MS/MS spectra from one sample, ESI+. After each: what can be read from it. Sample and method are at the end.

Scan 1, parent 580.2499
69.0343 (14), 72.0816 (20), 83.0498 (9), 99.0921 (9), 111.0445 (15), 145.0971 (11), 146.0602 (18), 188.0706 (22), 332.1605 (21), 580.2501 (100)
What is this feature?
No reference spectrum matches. Formula: undetermined. Low-mass fragments fit 145.0971 C6H13N2O2+, 111.0445 C6H7O2+, 99.0921 C5H11N2+. Retention time: 2.5 min.

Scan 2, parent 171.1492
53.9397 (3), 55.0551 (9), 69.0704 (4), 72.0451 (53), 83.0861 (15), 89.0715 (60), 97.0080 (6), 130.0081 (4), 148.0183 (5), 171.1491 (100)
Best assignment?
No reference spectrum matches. Formula: undetermined. Low-mass fragments fit 89.0715 C3H9N2O+, 83.0861 C6H11+, 69.0704 C5H9+. Retention time: 3.0 min.

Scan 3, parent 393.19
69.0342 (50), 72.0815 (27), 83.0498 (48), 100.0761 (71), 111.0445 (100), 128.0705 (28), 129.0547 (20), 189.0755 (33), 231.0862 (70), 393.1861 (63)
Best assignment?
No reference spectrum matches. Formula: undetermined. Low-mass fragments fit 129.0547 C6H9O3+, 128.0705 C6H10NO2+, 111.0445 C6H7O2+, 100.0761 C5H10NO+, 83.0498 C5H7O+. Retention time: 2.6 min.

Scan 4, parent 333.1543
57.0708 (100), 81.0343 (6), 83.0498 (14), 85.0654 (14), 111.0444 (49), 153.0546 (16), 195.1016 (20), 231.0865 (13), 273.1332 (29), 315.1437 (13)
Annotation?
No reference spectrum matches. Formula: undetermined. Low-mass fragments fit 153.0546 C8H9O3+, 111.0444 C6H7O2+, 85.0654 C5H9O+. Retention time: 2.6 min.

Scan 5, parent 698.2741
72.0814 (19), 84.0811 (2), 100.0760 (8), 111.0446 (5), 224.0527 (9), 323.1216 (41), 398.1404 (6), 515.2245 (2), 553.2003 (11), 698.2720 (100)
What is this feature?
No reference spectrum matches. Formula: undetermined. Low-mass fragments fit 111.0446 C6H7O2+, 100.0760 C5H10NO+. Retention time: 2.9 min.

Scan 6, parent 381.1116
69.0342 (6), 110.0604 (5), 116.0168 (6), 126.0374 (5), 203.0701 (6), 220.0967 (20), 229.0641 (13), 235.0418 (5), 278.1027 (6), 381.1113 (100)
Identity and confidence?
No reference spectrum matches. Formula: undetermined. Low-mass fragments fit 110.0604 C6H8NO+. Retention time: 2.9 min.

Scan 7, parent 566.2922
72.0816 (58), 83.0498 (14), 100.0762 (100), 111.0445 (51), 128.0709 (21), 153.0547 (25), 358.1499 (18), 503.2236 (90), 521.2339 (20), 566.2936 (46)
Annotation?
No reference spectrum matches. Formula: undetermined. Low-mass fragments fit 153.0547 C8H9O3+, 128.0709 C6H10NO2+, 111.0445 C6H7O2+, 100.0762 C5H10NO+, 83.0498 C5H7O+. Retention time: 2.5 min.

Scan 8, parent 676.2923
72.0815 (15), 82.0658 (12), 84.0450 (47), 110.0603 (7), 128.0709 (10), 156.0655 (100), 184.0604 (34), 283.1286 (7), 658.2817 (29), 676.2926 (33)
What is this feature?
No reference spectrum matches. Formula: undetermined. Low-mass fragments fit 156.0655 C7H10NO3+, 128.0709 C6H10NO2+, 110.0603 C6H8NO+, 84.0450 C4H6NO+. Retention time: 2.9 min.

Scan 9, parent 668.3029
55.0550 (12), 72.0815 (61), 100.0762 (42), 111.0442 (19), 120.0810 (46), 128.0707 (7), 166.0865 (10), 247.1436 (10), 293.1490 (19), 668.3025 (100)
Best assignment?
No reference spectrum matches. Formula: undetermined. Low-mass fragments fit 128.0707 C6H10NO2+, 120.0810 C8H10N+, 111.0442 C6H7O2+, 100.0762 C5H10NO+. Retention time: 2.8 min.

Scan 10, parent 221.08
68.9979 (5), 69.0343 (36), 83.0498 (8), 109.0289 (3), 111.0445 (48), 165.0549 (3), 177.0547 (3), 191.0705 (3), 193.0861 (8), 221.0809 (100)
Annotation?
Possibly a dimer of the ion at 111.0445. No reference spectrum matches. Formula: undetermined. Low-mass fragments fit 111.0445 C6H7O2+, 109.0289 C6H5O2+. Retention time: 2.4 min.

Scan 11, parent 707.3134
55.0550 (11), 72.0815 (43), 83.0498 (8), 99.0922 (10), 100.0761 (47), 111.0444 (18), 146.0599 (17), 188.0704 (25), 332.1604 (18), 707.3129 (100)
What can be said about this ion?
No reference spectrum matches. Formula: undetermined. Low-mass fragments fit 146.0599 C9H8NO+, 111.0444 C6H7O2+, 100.0761 C5H10NO+, 99.0922 C5H11N2+. Retention time: 3.0 min.

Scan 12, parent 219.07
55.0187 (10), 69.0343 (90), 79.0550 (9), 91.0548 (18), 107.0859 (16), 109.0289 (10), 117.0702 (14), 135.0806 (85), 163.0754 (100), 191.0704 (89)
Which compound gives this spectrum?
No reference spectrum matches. Formula: undetermined. Low-mass fragments fit 117.0702 C9H9+, 107.0859 C8H11+, 91.0548 C7H7+. Retention time: 2.4 min.

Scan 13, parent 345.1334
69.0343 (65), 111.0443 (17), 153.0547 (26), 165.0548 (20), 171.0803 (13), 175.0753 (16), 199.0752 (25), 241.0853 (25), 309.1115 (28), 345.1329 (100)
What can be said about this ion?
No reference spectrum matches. Formula: undetermined. Low-mass fragments fit 171.0803 C12H11O+, 153.0547 C8H9O3+, 111.0443 C6H7O2+. Retention time: 3.0 min.

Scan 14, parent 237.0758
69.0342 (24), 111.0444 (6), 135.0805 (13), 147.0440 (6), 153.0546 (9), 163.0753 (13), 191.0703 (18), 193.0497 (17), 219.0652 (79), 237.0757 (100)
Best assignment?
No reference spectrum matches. Formula: undetermined. Low-mass fragments fit 153.0546 C8H9O3+, 135.0805 C9H11O+, 111.0444 C6H7O2+. Retention time: 2.2 min.

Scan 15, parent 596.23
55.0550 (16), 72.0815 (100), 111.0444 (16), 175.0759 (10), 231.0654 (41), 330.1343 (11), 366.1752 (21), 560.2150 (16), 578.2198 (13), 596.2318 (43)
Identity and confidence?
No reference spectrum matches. Formula: undetermined. Low-mass fragments fit 111.0444 C6H7O2+. Retention time: 2.7 min.

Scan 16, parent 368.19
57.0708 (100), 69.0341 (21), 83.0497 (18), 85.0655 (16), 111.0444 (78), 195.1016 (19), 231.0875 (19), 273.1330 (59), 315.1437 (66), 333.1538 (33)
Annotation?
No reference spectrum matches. Formula: undetermined. Low-mass fragments fit 111.0444 C6H7O2+, 83.0497 C5H7O+. Retention time: 2.6 min.

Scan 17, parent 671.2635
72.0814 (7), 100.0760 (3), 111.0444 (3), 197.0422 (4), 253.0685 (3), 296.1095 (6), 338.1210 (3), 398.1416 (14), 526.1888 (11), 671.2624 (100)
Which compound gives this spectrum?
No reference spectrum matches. Formula: undetermined. Low-mass fragments fit 111.0444 C6H7O2+, 100.0760 C5H10NO+. Retention time: 2.7 min.

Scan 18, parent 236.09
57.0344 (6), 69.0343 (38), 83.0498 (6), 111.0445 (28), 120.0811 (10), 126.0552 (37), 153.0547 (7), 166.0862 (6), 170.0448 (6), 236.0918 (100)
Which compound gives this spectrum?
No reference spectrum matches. Formula: undetermined. Low-mass fragments fit 153.0547 C8H9O3+, 126.0552 C6H8NO2+, 120.0811 C8H10N+, 111.0445 C6H7O2+, 83.0498 C5H7O+. Retention time: 2.6 min.

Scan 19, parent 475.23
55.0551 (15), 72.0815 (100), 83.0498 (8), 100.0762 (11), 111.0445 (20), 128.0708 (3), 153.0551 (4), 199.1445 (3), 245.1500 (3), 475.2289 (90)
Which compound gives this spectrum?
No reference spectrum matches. Formula: undetermined. Low-mass fragments fit 111.0445 C6H7O2+, 100.0762 C5H10NO+, 83.0498 C5H7O+. Retention time: 2.6 min.

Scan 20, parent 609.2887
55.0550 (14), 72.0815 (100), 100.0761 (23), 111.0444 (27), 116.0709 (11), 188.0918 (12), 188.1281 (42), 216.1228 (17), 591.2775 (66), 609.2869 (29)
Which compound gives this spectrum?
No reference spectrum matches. Formula: undetermined. Low-mass fragments fit 116.0709 C5H10NO2+, 111.0444 C6H7O2+, 100.0761 C5H10NO+. Retention time: 2.7 min.

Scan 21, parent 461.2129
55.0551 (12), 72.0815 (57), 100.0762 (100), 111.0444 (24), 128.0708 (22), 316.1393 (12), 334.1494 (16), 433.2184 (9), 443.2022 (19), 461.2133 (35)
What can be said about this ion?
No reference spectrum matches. Formula: undetermined. Low-mass fragments fit 128.0708 C6H10NO2+, 111.0444 C6H7O2+, 100.0762 C5H10NO+. Retention time: 2.2 min.

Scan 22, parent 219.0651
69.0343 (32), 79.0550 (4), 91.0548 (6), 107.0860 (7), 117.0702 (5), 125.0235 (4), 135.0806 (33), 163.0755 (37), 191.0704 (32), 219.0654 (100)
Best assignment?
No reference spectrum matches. Formula: undetermined. Low-mass fragments fit 125.0235 C6H5O3+, 117.0702 C9H9+, 107.0860 C8H11+, 91.0548 C7H7+. Retention time: 2.3 min.

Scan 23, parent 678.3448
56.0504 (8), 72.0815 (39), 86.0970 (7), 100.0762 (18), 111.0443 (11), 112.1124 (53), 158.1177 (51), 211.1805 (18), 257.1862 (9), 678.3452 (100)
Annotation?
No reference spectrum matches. Formula: undetermined. Low-mass fragments fit 158.1177 C8H16NO2+, 112.1124 C7H14N+, 111.0443 C6H7O2+, 100.0762 C5H10NO+, 86.0970 C5H12N+. Retention time: 2.8 min.

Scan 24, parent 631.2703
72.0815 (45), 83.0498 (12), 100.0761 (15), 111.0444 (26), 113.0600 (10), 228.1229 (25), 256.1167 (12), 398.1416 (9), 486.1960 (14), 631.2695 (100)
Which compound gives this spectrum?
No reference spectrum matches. Formula: undetermined. Low-mass fragments fit 113.0600 C6H9O2+, 111.0444 C6H7O2+, 100.0761 C5H10NO+, 83.0498 C5H7O+. Retention time: 2.7 min.

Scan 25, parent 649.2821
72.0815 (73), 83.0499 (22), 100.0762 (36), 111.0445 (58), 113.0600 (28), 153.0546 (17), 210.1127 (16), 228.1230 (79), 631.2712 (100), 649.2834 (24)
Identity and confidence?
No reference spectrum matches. Formula: undetermined. Low-mass fragments fit 153.0546 C8H9O3+, 113.0600 C6H9O2+, 111.0445 C6H7O2+, 100.0762 C5H10NO+. Retention time: 2.8 min.

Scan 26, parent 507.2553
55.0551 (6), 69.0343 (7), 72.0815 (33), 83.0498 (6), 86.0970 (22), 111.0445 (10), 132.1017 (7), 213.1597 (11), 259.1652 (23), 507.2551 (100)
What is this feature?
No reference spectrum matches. Formula: undetermined. Low-mass fragments fit 132.1017 C6H14NO2+, 111.0445 C6H7O2+, 86.0970 C5H12N+. Retention time: 2.3 min.

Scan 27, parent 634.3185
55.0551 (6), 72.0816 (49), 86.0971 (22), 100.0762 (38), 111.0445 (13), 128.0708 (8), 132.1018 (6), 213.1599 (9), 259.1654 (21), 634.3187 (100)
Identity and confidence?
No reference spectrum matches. Formula: undetermined. Low-mass fragments fit 132.1018 C6H14NO2+, 128.0708 C6H10NO2+, 111.0445 C6H7O2+, 100.0762 C5H10NO+. Retention time: 2.6 min.

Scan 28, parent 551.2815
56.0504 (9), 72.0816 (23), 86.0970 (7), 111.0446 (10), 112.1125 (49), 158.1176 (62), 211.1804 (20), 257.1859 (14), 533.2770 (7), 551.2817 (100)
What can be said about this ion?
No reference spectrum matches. Formula: undetermined. Low-mass fragments fit 158.1176 C8H16NO2+, 112.1125 C7H14N+, 111.0446 C6H7O2+, 86.0970 C5H12N+. Retention time: 2.3 min.

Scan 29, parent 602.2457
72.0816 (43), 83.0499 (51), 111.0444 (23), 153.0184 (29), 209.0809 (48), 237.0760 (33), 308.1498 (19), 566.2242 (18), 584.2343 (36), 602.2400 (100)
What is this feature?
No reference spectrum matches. Formula: undetermined. Low-mass fragments fit 111.0444 C6H7O2+. Retention time: 2.7 min.

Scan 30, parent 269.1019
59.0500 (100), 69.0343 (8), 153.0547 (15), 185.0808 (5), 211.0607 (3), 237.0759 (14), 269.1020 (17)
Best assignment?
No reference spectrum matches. Formula: undetermined. Low-mass fragments fit 153.0547 C8H9O3+. Retention time: 2.4 min.

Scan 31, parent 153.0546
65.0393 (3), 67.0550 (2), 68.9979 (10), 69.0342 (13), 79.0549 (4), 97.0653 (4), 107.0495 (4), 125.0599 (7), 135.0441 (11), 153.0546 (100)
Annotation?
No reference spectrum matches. Formula: undetermined. Low-mass fragments fit 125.0599 C7H9O2+, 107.0495 C7H7O+, 97.0653 C6H9O+. Retention time: 2.6 min.

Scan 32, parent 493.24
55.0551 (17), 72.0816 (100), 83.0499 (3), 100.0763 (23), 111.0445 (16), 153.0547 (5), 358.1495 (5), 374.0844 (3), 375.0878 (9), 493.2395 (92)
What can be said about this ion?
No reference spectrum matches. Formula: undetermined. Low-mass fragments fit 111.0445 C6H7O2+, 100.0763 C5H10NO+. Retention time: 2.4 min.

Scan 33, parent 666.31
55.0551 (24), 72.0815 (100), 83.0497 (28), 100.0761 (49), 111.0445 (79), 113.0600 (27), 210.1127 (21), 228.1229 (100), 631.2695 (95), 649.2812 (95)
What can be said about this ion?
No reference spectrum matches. Formula: undetermined. Low-mass fragments fit 113.0600 C6H9O2+, 111.0445 C6H7O2+, 100.0761 C5H10NO+, 83.0497 C5H7O+. Retention time: 2.9 min.

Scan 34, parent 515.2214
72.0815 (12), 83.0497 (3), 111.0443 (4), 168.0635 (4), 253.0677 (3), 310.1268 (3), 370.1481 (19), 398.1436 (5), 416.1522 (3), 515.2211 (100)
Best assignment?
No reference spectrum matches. Formula: undetermined. Low-mass fragments fit 111.0443 C6H7O2+, 83.0497 C5H7O+. Retention time: 2.2 min.

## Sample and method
Species: Curvularia lunata
Acquired on: Q Exactive Plus
Study design: Untargeted metabolomics of environmental fungal strains isolated from the region, grown in culture. Culture medium blanks are included alongside the strains for comparison.
Preparation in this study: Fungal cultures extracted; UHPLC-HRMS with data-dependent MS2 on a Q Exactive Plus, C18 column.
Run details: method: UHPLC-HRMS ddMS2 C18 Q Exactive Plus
Title: environmental fungi dataset 01
